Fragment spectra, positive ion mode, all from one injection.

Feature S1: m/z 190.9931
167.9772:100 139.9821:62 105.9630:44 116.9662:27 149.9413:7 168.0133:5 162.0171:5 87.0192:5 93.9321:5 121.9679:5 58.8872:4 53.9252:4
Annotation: Likely inorganic or metal-containing ion. (p = 0.80). RT 0.7 min.

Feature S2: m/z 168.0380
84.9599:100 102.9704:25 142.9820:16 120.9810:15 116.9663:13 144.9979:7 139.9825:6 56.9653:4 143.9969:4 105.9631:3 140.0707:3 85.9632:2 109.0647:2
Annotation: Likely inorganic or metal-containing ion. (p = 0.80). RT 0.7 min.

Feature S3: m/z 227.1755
227.1756:100[C12H23N2O2+ precursor] 209.1649:22[C12H21N2O+] 96.0808:17[C6H10N+] 163.9406:13 114.0915:12[C6H12NO+] 203.9388:11 181.9510:6 128.9507:6 100.1120:4[C6H14N+] 90.9771:4 208.9440:4 146.9604:3 69.0703:3[C5H9+] 105.9345:3 189.8800:3 78.0511:2 64.0288:2
Annotation: Tentative composition C12H23N2O2+. (p = 0.69). RT 0.8 min.

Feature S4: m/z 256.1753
89.0598:100[C4H9O2+ from *CCOCCO] 133.0860:54[C6H13O3+ from *CCOCCOCCO] 239.1489:50[C10H23O6+] 140.0682:14 177.1121:8[C8H17O4+ from *CCOCCOCCOCCO] 151.0969:7[C6H15O4+ from *OCCOCCOCCO] 84.9598:5 176.9385:3 232.9285:3 57.0703:3 250.9389:2
Annotation: Likely pentaethylene glycol, OCCOCCOCCOCCOCCO (C10H22O6, [M+NH4]+). Likely class: Organooxygen compounds. (p = 0.90). RT 0.8 min.
Structure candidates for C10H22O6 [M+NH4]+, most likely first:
- pentaethylene glycol, OCCOCCOCCOCCOCCO (0.90)
- other (0.10)

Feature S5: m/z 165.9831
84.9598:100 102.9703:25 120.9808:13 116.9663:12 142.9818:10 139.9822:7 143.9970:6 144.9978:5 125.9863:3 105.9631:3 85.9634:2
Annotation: Likely inorganic or metal-containing ion. (p = 0.80). RT 0.9 min.

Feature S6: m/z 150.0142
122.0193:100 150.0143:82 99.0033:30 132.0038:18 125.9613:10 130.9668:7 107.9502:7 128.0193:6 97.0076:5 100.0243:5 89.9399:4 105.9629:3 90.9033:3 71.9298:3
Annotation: Losses from the precursor: H2O to 132.0038, CO to 122.0193. No confident formula. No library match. RT 1.2 min.

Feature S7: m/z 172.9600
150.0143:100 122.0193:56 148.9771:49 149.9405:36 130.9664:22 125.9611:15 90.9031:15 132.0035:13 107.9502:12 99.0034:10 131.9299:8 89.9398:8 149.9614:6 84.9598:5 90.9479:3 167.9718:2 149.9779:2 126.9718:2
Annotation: Likely inorganic or metal-containing ion. (p = 0.80). RT 1.2 min.

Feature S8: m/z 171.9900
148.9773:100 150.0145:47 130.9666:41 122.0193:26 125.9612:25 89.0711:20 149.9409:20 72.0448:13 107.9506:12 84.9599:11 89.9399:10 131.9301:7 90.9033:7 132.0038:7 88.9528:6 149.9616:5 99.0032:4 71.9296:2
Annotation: Probably not a sample metabolite as such: iron adduct ion, FeC2H9N2O2Na+. (p = 0.91). RT 1.6 min.

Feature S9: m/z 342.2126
103.0391:100[C4H7O3+] 297.1539:87[C12H25O8+] 89.0598:67[C4H9O2+] 133.0862:39[C6H13O3+] 131.0705:32[C6H11O3+] 87.0442:13[C4H7O2+] 269.1607:12[C11H25O7+] 191.0913:11 175.0971:11[C8H15O4+] 147.0656:10[C6H11O4+] 177.1124:9[C8H17O4+] 163.0969:9[C7H15O4+] 235.1195:8 279.1447:8[C12H23O7+] 298.1577:8 130.0045:7
Annotation: Tentatively CCOC(=O)COCCOCCOCCOCCOCCO or a related isomer (C14H28O8, [M+NH4]+). (p = 0.51). RT 1.6 min.
Structure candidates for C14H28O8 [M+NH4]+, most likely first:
- CCOC(=O)COCCOCCOCCOCCOCCO (0.42)
- other (0.58)

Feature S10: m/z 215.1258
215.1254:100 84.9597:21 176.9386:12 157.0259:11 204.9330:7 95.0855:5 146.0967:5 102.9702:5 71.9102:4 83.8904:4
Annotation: Small ions: 146.0967 C10H12N+, 95.0855 C7H11+. No confident formula. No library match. RT 1.8 min.

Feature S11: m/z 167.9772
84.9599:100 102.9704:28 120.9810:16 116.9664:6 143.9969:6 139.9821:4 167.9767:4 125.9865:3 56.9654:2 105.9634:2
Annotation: Likely inorganic or metal-containing ion. (p = 0.80). RT 1.9 min.

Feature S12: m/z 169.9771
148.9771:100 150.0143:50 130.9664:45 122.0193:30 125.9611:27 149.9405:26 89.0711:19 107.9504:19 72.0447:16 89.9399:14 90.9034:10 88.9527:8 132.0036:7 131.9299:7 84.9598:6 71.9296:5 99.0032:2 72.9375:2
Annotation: Likely inorganic or metal-containing ion. (p = 0.80). RT 2.2 min.

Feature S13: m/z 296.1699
103.0389:100[C4H7O3+] 89.0599:58[C4H9O2+] 232.9288:28 87.0442:28[C4H7O2+] 131.0704:27[C6H11O3+] 175.0967:13[C8H15O4+] 279.1445:12[C12H23O7+] 103.0755:10[C5H11O2+] 250.9398:10 133.0858:9[C6H13O3+] 84.9599:9 191.0911:9[C8H15O5+] 177.1123:8[C8H17O4+] 196.2241:7 226.1556:6 54.9488:5
Annotation: Tentatively 1,4,7,10,13,16-hexaoxacyclooctadecan-2-one, O=C1COCCOCCOCCOCCOCCO1 (C12H22O7, [M+NH4]+). (p = 0.62). RT 2.2 min.
Structure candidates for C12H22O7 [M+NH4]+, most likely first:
- 1,4,7,10,13,16-hexaoxacyclooctadecan-2-one, O=C1COCCOCCOCCOCCOCCO1 (0.62)
- other (0.38)

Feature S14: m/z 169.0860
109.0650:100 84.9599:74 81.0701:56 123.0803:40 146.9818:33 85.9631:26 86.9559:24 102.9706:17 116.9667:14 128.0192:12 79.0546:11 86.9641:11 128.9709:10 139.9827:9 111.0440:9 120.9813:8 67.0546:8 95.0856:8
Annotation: Likely formula C9H12O3 ([M+H]+, ion C9H13O3+). Some main peaks are unassigned, so the spectrum may be mixed. RT 2.3 min.

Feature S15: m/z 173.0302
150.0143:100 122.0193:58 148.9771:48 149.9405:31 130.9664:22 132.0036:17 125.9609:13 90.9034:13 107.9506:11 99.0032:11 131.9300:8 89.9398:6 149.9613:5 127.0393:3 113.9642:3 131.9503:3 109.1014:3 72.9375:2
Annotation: Likely inorganic or metal-containing ion. (p = 0.80). RT 2.3 min.

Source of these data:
Organism listed for the study: Homo sapiens
MS platform: Q Exactive
Preparation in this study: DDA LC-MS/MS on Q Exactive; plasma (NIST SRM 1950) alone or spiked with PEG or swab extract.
Method: DDA, Q Exactive
Project: KendrickMassFilter EvaluationDataset PUBLIC
